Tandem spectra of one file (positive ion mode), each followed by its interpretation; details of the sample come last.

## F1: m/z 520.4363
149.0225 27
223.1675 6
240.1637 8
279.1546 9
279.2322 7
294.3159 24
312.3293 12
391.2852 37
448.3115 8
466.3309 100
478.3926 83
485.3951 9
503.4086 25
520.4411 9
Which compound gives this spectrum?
Best ion formula, uncertain: C32H58NO4+. Retention time: 172 s.

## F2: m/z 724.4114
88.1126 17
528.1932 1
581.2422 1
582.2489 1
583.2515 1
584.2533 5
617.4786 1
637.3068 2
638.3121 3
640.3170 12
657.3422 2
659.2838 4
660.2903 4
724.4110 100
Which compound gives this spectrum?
By mass alone: 88.1126 C5H14N+. Tentative formulas, best first: C34H62NO15+ (70% of fragment height). Retention time: 152 s.

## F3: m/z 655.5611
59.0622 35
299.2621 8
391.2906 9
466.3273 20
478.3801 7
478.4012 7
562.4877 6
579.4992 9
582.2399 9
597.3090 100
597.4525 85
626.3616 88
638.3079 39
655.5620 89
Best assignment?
Best ion formula, uncertain: C38H75N2O6+. Another ion of the same compound would help confirm this. Much of the strong signal is not assigned to this ion. Retention time: 173 s.

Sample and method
Method: QTOF positive mode
Run type: pooled QC
Title: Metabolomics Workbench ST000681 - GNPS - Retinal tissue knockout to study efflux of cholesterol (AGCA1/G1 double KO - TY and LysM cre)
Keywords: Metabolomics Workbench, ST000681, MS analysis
